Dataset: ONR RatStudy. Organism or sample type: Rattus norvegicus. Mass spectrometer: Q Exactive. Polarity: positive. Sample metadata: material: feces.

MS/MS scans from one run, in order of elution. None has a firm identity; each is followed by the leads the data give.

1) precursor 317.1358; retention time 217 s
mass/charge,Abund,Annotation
317.1359,100,precursor
299.1247,37,C16H20NaO4+ (H2O lost)
253.1951,28,
271.2052,27,
121.1012,21,C9H13+ (C7H9NaO5 lost)
299.2000,21,
107.0855,19,C8H11+
147.1168,18,C11H15+ (C5H7NaO5 lost)
109.1012,16,C8H13+
95.0855,13,C7H11+
81.0701,13,C6H9+
133.1011,12,C10H13+ (C6H9NaO5 lost)
145.1012,12,C11H13+ (C5H9NaO5 lost)
93.0699,11,C7H9+
211.1482,11,
197.1324,10,C15H17+ (CH5NaO5 lost)
105.0699,10,C8H9+
299.2362,9,
Assignment: Likely formula C16H22O5 ([M+Na]+, ion C16H22NaO5+).

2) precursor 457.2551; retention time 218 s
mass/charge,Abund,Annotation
457.2562,100,precursor
439.2455,28,C25H36NaO5+ (H2O lost)
440.2495,8,
95.0840,2,
166.0864,2,
421.2345,1,
109.0996,1,
81.0687,1,
440.3169,1,
107.0839,1,
159.1168,1,C12H15+
121.0996,1,
133.0994,1,
180.1022,1,
105.0682,1,
135.1166,1,
93.0684,1,
147.1153,1,
Assignment: Likely formula C25H38O6 ([M+Na]+, ion C25H38NaO6+). Class: Prenol lipids.

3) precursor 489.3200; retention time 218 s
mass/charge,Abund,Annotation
489.3184,100,precursor
109.1012,25,C8H13+
107.0858,21,C8H11+
121.1012,21,C9H13+
180.1017,18,
81.0701,16,C6H9+
95.0856,16,C7H11+
133.1011,15,C10H13+
119.0856,14,C9H11+
159.1170,14,C12H15+
147.1169,14,C11H15+
93.0701,13,C7H9+
125.0962,13,C8H13O+
145.1013,13,C11H13+
135.1168,12,C10H15+
161.1331,10,C12H17+
157.1012,10,C12H13+
123.1169,10,C9H15+
Assignment: Likely formula C27H46O6 ([M+Na]+, ion C27H46NaO6+).

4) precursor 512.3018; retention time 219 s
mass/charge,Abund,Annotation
124.0427,100,C3H10NO2S+
206.0846,30,C8H16NO3S+
333.2424,25,C21H33O3+ (C6H13NO3S lost)
335.2369,23,C24H31O+ (C3H15NO5S lost)
476.2828,22,C27H42NO4S+ (2 H2O lost)
353.2476,19,C24H33O2+ (C3H13NO4S lost)
95.0856,19,C7H11+
81.0700,16,C6H9+
109.1013,13,C8H13+
121.1014,12,C9H13+
107.0855,12,C8H11+
159.1169,11,C12H15+
494.2936,11,C27H44NO5S+ (H2O lost)
147.1167,10,C11H15+
145.1012,9,C11H13+
157.1012,9,C12H13+
477.2856,8,
133.1012,8,C10H13+
Assignment: Tentative composition C27H46NO6S+. A better scan would help confirm this.

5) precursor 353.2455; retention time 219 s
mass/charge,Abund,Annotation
353.2491,100,precursor
95.0857,38,C7H11+
159.1171,38,C12H15+ (C12H18O2 lost)
299.2383,37,C21H31O+ (C3H2O lost)
317.2139,35,
157.1013,34,C12H13+ (C12H20O2 lost)
81.0701,34,C6H9+
135.1169,33,C10H15+
107.0856,31,C8H11+
147.1170,30,C11H15+
109.1012,28,C8H13+
281.2263,28,C21H29+ (C3H4O2 lost)
211.1482,28,C16H19+ (C8H14O2 lost)
145.1013,27,C11H13+
133.1013,27,C10H13+
121.1012,27,C9H13+
253.1948,25,C19H25+ (C5H8O2 lost)
173.1328,25,C13H17+ (C11H16O2 lost)
Assignment: Tentative composition C24H33O2+. A better scan would help confirm this.

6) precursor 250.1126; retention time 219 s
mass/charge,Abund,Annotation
182.0496,100,C6H8N5S+ (C5H8 lost)
250.1121,56,precursor
69.0703,14,C5H9+ (C6H7N5S lost)
194.0496,14,C7H8N5S+ (C4H8 lost)
203.1432,7,
183.0529,6,
161.0964,4,
56.9654,4,
95.0855,3,
107.0856,3,
218.0800,3,
93.0700,2,
134.0461,2,
121.1013,2,
209.1321,2,
81.0701,2,
231.1382,2,
Assignment: [M+H]+ of C11H15N5S; best candidate, uncertain: N-(3-methylbut-2-enyl)-2-methylsulfanyl-7H-purin-6-amine, CSc1nc(NCC=C(C)C)c2[nH]cnc2n1.
Structure candidates for C11H15N5S [M+H]+, most likely first: N-(3-methylbut-2-enyl)-2-methylsulfanyl-7H-purin-6-amine, CSc1nc(NCC=C(C)C)c2[nH]cnc2n1 (59%) | other (41%)

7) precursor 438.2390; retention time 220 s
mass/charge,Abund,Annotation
130.0652,100,C9H8N+
291.1700,14,C16H23N2O3+ (C9H9NO lost)
126.0914,13,C7H12NO+
131.0687,9,
309.1807,9,C16H25N2O4+ (C9H7N lost)
166.0862,6,C9H12NO2+
95.0856,6,C7H11+
109.1013,5,C8H13+
107.0856,5,C8H11+
83.0856,5,C6H11+
81.0701,5,C6H9+
146.0602,5,C9H8NO+
159.1172,5,C12H15+
121.1013,4,C9H13+
180.1019,4,
145.1014,4,
168.1020,4,
133.1013,3,
Assignment: Likely formula C25H31N3O4 ([M+H]+, ion C25H32N3O4+).

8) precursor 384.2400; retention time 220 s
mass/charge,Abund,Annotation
266.2114,100,C16H28NO2+ (C4H6O4 lost)
367.2261,65,
95.0856,53,C7H11+
171.1168,51,C13H15+
81.0701,50,C6H9+
107.0856,46,C8H11+
121.1012,45,C9H13+
145.1013,42,C11H13+
147.1170,42,C11H15+
159.1173,39,C12H15+
349.2121,38,
93.0699,36,C7H9+
285.1855,36,C19H25O2+ (CH9NO4 lost)
109.1013,35,C8H13+
255.2114,35,C19H27+ (CH7NO6 lost)
119.0856,33,C9H11+
133.1013,33,C10H13+
173.1327,32,C13H17+
Assignment: Tentative composition C20H34NO6+. A better scan would help confirm this.

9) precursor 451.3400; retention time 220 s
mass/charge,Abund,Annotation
81.0701,100,C6H9+
95.0857,97,C7H11+
109.1012,93,C8H13+
107.0856,87,C8H11+
121.1013,82,C9H13+
133.1012,66,C10H13+
159.1171,62,C12H15+
99.0806,62,C6H11O+
85.0650,60,C5H9O+
397.3130,59,C27H41O2+ (3 H2O lost)
157.1013,57,C12H13+
93.0699,57,C7H9+
145.1014,56,C11H13+
147.1169,56,C11H15+
415.3243,52,
299.2003,48,
119.0856,47,C9H11+
135.1169,46,C10H15+
Assignment: Tentative composition C27H47O5+. A better scan would help confirm this.

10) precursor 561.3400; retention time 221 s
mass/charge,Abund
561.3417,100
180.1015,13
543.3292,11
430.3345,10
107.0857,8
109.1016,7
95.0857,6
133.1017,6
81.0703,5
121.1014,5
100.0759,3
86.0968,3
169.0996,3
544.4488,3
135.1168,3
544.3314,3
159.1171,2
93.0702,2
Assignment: Losses from the precursor: H2O to 543.3292. Fragments with one fitting formula: 159.1171 C12H15+, 135.1168 C10H15+, 133.1017 C10H13+, 121.1014 C9H13+, 109.1016 C8H13+, 107.0857 C8H11+, 95.0857 C7H11+, 93.0702 C7H9+, 86.0968 C5H12N+, 81.0703 C6H9+.

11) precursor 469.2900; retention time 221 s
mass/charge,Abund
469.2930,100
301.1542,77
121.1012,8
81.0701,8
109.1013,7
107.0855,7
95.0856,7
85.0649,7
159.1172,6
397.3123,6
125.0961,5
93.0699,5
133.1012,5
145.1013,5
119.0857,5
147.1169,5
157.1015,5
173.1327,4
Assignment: Tentative composition C27H42NaO5+. A better scan would help confirm this.

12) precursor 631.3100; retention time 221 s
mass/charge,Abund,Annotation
329.1471,100,
202.0840,47,C10H13NNaO2+
204.0634,22,C9H11NNaO3+
180.1020,21,C10H14NO2+
325.1519,20,
330.1507,17,
132.0421,12,C6H7NNaO+
205.0709,9,
344.1474,8,
206.0786,7,
320.1490,5,
146.0574,4,C7H9NNaO+
631.3101,4,precursor
308.1141,3,
302.1382,3,
345.1538,3,
326.1539,3,
203.0870,3,
Assignment: Tentative composition C33H44N4NaO7+.
Structure candidates for C33H44N4O7 [M+Na]+, most likely first: CCC1=C(C)C(Cc2[nH]c(Cc3[nH]c(CC4NC(=O)C(C)=C4CCO)c(C)c3CCC(=O)O)c(CCC(=O)O)c2C)NC1=O (25%) | other (75%)

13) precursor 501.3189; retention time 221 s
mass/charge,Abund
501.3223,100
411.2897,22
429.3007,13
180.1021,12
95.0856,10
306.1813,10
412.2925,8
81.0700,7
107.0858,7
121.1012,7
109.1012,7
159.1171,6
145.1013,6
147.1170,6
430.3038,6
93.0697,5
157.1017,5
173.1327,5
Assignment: Fragments with one fitting formula: 173.1327 C13H17+, 159.1171 C12H15+, 157.1017 C12H13+, 147.1170 C11H15+, 145.1013 C11H13+, 121.1012 C9H13+, 109.1012 C8H13+, 107.0858 C8H11+, 95.0856 C7H11+, 93.0697 C7H9+, 81.0700 C6H9+.

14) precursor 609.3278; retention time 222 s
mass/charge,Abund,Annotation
180.1020,100,C10H14NO2+
303.1698,36,C17H23N2O3+
124.0757,10,C7H10NO+
181.1054,9,
484.2442,8,C26H34N3O6+ (C7H11NO lost)
182.0813,6,C9H12NO3+
304.1730,6,
164.0707,6,C9H10NO2+
287.1386,4,C16H19N2O3+
317.1494,3,
485.2469,2,
Assignment: Likely formula C33H44N4O7 ([M+H]+, ion C33H45N4O7+). Class: Tetrapyrroles and derivatives.
Structure candidates for C33H44N4O7 [M+H]+, most likely first: CCC1=C(C)C(Cc2[nH]c(Cc3[nH]c(CC4NC(=O)C(C)=C4CCO)c(C)c3CCC(=O)O)c(CCC(=O)O)c2C)NC1=O (30%) | CC=C1C(=O)NC(Cc2[nH]c(Cc3[nH]c(=CC4NC(=O)C(C)C4CC)c(=CO)c3CCC(=O)O)c(CCC(=O)O)c2C)C1C (4%) | CCC1C(=O)NC(Cc2[nH]c(Cc3[nH]c(C=C4NC(=O)C(C)C4CC)c(C)c3CCC(=O)O)c(CCC(=O)O)c2C)C1=CO (4%) | other (62%)

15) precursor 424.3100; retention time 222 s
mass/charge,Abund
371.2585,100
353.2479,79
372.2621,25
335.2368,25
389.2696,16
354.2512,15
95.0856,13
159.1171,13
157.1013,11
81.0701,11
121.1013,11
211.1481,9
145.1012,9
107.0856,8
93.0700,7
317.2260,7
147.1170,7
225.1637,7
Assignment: Fragments with one fitting formula: 159.1171 C12H15+, 157.1013 C12H13+, 147.1170 C11H15+, 145.1012 C11H13+, 121.1013 C9H13+, 107.0856 C8H11+, 95.0856 C7H11+, 93.0700 C7H9+, 81.0701 C6H9+.

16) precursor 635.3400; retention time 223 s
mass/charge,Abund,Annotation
331.1627,100,
202.0840,47,C10H13NNaO2+
206.0790,20,C9H13NNaO3+
148.0734,18,C7H11NNaO+
332.1662,17,
327.1678,16,
204.0634,14,C9H11NNaO3+
203.0877,5,
357.1315,4,
635.3485,3,precursor
328.1715,3,
180.1019,3,
Assignment: Tentative composition C33H48N4NaO7+. Another ion of the same compound would help confirm this.

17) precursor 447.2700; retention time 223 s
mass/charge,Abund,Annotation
447.2716,100,precursor
429.3020,12,
389.2691,8,
353.2481,7,C24H33O2+ (H7NaO4 lost)
371.2589,7,C24H35O3+ (H5NaO3 lost)
95.0856,7,C7H11+
81.0701,7,C6H9+
411.2907,6,
159.1172,5,C12H15+
109.1012,5,C8H13+
107.0857,5,C8H11+
145.1013,5,C11H13+
147.1169,5,C11H15+
430.3059,5,
121.1011,4,C9H13+
93.0700,4,C7H9+
157.1013,4,C12H13+
133.1013,4,C10H13+
Assignment: Likely formula C24H40O6 ([M+Na]+, ion C24H40NaO6+). Class: Steroids and steroid derivatives. A better scan would help confirm this.

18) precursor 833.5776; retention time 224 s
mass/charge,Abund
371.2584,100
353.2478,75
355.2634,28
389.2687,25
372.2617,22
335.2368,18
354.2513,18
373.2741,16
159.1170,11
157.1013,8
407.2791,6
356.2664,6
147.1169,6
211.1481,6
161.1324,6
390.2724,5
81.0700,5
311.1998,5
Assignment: Fragments with one fitting formula: 161.1324 C12H17+, 159.1170 C12H15+, 157.1013 C12H13+, 147.1169 C11H15+, 81.0700 C6H9+.

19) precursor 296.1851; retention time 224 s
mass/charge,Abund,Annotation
261.1483,100,C16H21O3+ (H2O + NH3 lost)
243.1379,24,C16H19O2+ (2 H2O + NH3 lost)
262.1517,19,
135.0804,15,C9H11O+ (C7H15NO3 lost)
99.0441,11,C5H7O2+ (C11H19NO2 lost)
215.1433,8,C15H19O+ (CH7NO3 lost)
147.0805,6,C10H11O+ (C6H15NO3 lost)
244.1413,5,
129.0698,4,
231.1380,3,
133.1012,3,
165.0911,3,
199.1118,3,
201.1272,3,
101.0598,3,
249.1482,3,
225.1277,3,
251.1795,3,
Assignment: Tentative composition C16H26NO4+.

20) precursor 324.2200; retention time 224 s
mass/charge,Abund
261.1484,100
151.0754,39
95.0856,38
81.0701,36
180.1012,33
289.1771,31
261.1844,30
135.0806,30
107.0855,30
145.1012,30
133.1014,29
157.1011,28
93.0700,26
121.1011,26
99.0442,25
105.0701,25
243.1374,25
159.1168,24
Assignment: Fragments with one fitting formula: 159.1168 C12H15+, 145.1012 C11H13+, 133.1014 C10H13+, 121.1011 C9H13+, 107.0855 C8H11+, 105.0701 C8H9+, 95.0856 C7H11+, 93.0700 C7H9+, 81.0701 C6H9+.

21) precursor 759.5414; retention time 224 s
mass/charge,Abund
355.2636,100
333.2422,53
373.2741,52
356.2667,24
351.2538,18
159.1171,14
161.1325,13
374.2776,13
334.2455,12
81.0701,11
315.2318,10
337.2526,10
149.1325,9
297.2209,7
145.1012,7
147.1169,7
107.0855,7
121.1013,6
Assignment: Fragments with one fitting formula: 161.1325 C12H17+, 159.1171 C12H15+, 149.1325 C11H17+, 147.1169 C11H15+, 145.1012 C11H13+, 121.1013 C9H13+, 107.0855 C8H11+, 81.0701 C6H9+.

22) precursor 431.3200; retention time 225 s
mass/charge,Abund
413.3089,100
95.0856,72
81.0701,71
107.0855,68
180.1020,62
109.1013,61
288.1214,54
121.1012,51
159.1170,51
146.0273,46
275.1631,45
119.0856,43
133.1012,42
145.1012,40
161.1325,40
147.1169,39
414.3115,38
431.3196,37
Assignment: Losses from the precursor: H2O to 413.3089. Fragments with one fitting formula: 161.1325 C12H17+, 159.1170 C12H15+, 147.1169 C11H15+, 145.1012 C11H13+, 133.1012 C10H13+, 121.1012 C9H13+, 119.0856 C9H11+, 109.1013 C8H13+, 107.0855 C8H11+, 95.0856 C7H11+, 81.0701 C6H9+.

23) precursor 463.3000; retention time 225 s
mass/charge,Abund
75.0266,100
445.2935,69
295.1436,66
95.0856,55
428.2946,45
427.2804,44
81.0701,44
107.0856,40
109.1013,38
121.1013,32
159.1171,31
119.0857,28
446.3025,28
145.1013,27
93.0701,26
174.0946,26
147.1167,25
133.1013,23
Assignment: Losses from the precursor: 2 H2O to 427.2804. Fragments with one fitting formula: 159.1171 C12H15+, 147.1167 C11H15+, 145.1013 C11H13+, 133.1013 C10H13+, 121.1013 C9H13+, 119.0857 C9H11+, 109.1013 C8H13+, 107.0856 C8H11+, 95.0856 C7H11+, 93.0701 C7H9+, 81.0701 C6H9+.

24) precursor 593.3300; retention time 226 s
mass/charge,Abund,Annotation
180.1021,100,C10H14NO2+
345.1805,100,C19H25N2O4+
593.3350,91,precursor
344.1729,90,C19H24N2O4+•
468.2502,59,
166.0862,32,C9H12NO2+
343.1643,26,C19H23N2O4+
303.1703,26,C17H23N2O3+
469.2509,24,
81.0701,20,C6H9+
300.1786,19,
470.2629,17,C26H36N3O5+ (C7H9NO lost)
346.1835,14,
83.0857,14,C6H11+
181.1052,14,
301.1528,12,
126.0915,11,C7H12NO+
124.0757,11,C7H10NO+
Assignment: Likely formula C33H44N4O6 ([M+H]+, ion C33H45N4O6+). Class: Tetrapyrroles and derivatives. A better scan would help confirm this.
Structure candidates for C33H44N4O6 [M+H]+, most likely first: Urobilinogen, CCC1=C(C)C(Cc2[nH]c(Cc3[nH]c(CC4NC(=O)C(C)=C4CC)c(C)c3CCC(=O)O)c(CCC(=O)O)c2C)NC1=O (41%) | CCC=C(C)C(Cc1[nH]c(C=C2N=C(CC3NC(=O)C(C)=C3CC)C(C)=C2CCC(=O)O)c(CCC(=O)O)c1C)NC=O (7%) | other (52%)

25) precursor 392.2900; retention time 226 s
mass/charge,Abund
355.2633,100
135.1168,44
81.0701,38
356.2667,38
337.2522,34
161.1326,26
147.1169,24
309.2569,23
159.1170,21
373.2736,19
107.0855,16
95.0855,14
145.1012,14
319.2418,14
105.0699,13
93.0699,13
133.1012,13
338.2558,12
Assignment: Formula candidates: C22H38N3O3+ (85% of fragment height). If right, neutral C22H37N3O3, [M+H]+. If C22H38N3O3+: assigned ions: 161.1326 C12H17+, 159.1170 C12H15+, 147.1169 C11H15+, 145.1012 C11H13+, 135.1168 C10H15+, 133.1012 C10H13+, 107.0855 C8H11+, 105.0699 C8H9+, 95.0855 C7H11+, 93.0699 C7H9+, 81.0701 C6H9+.
